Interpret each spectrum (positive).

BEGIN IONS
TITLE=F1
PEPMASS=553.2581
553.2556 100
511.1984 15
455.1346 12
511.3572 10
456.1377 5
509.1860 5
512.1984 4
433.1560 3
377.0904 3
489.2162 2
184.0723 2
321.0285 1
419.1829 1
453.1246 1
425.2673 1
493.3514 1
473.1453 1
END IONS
Best ion formula, uncertain: C33H38NaO6+. Another ion of the same compound would help confirm this. Elutes at 2.1 min.

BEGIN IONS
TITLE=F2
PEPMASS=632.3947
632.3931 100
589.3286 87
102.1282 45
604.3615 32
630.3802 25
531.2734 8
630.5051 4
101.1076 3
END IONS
Neutral losses: C2H4 to 604.3615. Small ions: 102.1282 C6H16N+. Elutes at 2.1 min.

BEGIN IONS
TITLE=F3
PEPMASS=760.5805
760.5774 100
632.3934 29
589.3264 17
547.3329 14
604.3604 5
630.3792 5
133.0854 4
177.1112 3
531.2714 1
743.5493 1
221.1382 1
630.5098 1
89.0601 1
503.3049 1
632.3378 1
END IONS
Likely formula C38H78O13 ([M+NH4]+, ion C38H82NO13+). Elutes at 2.1 min.

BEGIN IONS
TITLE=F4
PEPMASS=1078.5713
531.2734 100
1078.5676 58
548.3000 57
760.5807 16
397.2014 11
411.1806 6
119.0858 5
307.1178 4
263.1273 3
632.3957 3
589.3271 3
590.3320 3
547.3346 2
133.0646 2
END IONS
Best ion formula, uncertain: C66H80NO12+. Another ion of the same compound would help confirm this. Much of the strong signal is not assigned to this ion. Elutes at 2.1 min.

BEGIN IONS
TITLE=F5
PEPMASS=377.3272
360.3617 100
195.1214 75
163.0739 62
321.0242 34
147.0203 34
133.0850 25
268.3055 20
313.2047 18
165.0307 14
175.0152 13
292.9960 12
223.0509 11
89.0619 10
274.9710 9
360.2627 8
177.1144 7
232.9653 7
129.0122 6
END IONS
Best ion formula, uncertain: C21H45O5+. Elutes at 2.1 min.

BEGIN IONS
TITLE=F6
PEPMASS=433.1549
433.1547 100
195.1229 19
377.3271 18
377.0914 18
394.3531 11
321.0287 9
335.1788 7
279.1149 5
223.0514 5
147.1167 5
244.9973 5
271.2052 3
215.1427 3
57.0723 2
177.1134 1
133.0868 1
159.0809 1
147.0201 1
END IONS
Neutral losses: C4H8 to 377.0914, H3PO4 to 335.1788. Small ions: 147.1167 C11H15+. Elutes at 2.1 min.

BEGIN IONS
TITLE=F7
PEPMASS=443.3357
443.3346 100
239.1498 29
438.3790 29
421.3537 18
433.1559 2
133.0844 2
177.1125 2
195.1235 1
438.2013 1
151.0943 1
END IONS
The ion is C23H48NaO6+. Another ion of the same compound would help confirm this. Elutes at 2.2 min.

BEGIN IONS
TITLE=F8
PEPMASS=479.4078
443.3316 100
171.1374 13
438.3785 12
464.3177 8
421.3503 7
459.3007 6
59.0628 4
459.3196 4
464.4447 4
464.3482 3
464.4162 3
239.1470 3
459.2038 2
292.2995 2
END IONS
Best ion formula, uncertain: C25H55N2O6+. Another ion of the same compound would help confirm this. Much of the strong signal is not assigned to this ion. Elutes at 2.2 min.

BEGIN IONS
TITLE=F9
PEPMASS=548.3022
531.2732 100 C33H39O6+ loss of NH3
119.0857 46 C9H11+
263.1278 32 C15H19O4+
397.2008 30 C24H29O5+
548.2983 28 precursor
133.0650 20 C9H9O+
411.1808 19 C24H27O6+
307.1178 12 C16H19O6+
235.1483 7 C18H19+
243.1017 5 C15H15O3+
135.0803 3
532.7823 3
237.1638 3
524.3735 3
529.5864 3
261.1118 3
279.1229 2
END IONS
Likely formula C33H38O6 ([M+NH4]+, ion C33H42NO6+). Estimated probability 0.89. Elutes at 2.2 min.

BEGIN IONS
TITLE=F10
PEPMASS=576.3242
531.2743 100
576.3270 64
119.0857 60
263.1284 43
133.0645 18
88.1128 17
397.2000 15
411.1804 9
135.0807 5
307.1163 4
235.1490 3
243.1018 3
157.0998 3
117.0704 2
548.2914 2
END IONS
Small ions: 119.0857 C9H11+, 88.1128 C5H14N+. Elutes at 2.2 min.

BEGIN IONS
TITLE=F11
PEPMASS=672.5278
672.5255 100 precursor
459.2801 21 C20H43O11+
619.3802 13
133.0858 5 C6H13O3+
177.1115 4 C8H17O4+
428.3705 3
655.4957 2 C34H71O11+ loss of NH3
89.0603 1 C4H9O2+
531.2759 1
552.4418 1
221.1385 1 C10H21O5+
415.2535 1 C18H39O10+
386.3988 1 C24H52NO2+
371.2279 1
670.3882 1
265.1637 1
309.1913 1
END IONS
Best ion formula, uncertain: C34H74NO11+. Estimated probability 0.53. Elutes at 2.2 min.

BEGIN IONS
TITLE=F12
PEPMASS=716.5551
716.5521 100 precursor
672.5266 25
503.3067 17 C22H47O12+
459.2807 5 C20H43O11+
133.0858 4 C6H13O3+
177.1118 3 C8H17O4+
699.5262 2 C36H75O12+ loss of NH3
221.1385 1 C10H21O5+
89.0610 1
656.4211 1
415.2527 1
265.1645 1
655.5038 1
714.2722 1
619.3831 1
309.1920 1
END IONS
Best ion formula, uncertain: C36H78NO12+. Estimated probability 0.61. Elutes at 2.2 min.

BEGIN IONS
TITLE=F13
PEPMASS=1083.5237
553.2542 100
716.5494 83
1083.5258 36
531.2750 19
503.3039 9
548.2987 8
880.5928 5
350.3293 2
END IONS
Best ion formula, uncertain: C66H76NaO12+. Another ion of the same compound would help confirm this. Elutes at 2.2 min.

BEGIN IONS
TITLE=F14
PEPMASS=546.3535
546.3558 100 precursor
487.2786 33 C23H45NaO7P+ loss of C3H9N
523.2731 14
523.3284 10
437.1905 6
341.3051 3 C21H41O3+
104.1071 2 C5H14NO+
146.9799 2
377.1989 2
514.4128 2
523.1918 2
313.2064 1
395.1850 1
497.3838 1
529.3407 1
514.2834 1
544.6125 1
463.3082 1
END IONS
Likely formula C26H54NO7P ([M+Na]+, ion C26H54NNaO7P+). Likely class: Glycerophospholipids. Estimated probability 0.90. Elutes at 2.3 min.

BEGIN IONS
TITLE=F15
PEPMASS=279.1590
149.0237 100 C8H5O3+
205.0864 18 C12H13O3+ loss of C4H10O
279.1600 11 precursor
121.0291 7 C7H5O2+
END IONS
[M+H]+ of C16H22O4; a weak lead is Dibutyl phthalate, CCCCOC(=O)c1ccccc1C(=O)OCCCC or something close to it. Likely class: Benzene and substituted derivatives. Estimated probability 0.52. Elutes at 2.4 min.
Possible structures for C16H22O4 [M+H]+ (probability): 0.36 Dibutyl phthalate, CCCCOC(=O)c1ccccc1C(=O)OCCCC; 0.08 Butyl isobutyl phthalate, CCCCOC(=O)c1ccccc1C(=O)OCC(C)C; 0.07 Octyl hydrogen phthalate, CCCCCCCCOC(=O)c1ccccc1C(=O)O; 0.05 Diisobutyl phthalate, CC(C)COC(=O)c1ccccc1C(=O)OCC(C)C; 0.44 something else

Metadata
Run type: pooled QC
Data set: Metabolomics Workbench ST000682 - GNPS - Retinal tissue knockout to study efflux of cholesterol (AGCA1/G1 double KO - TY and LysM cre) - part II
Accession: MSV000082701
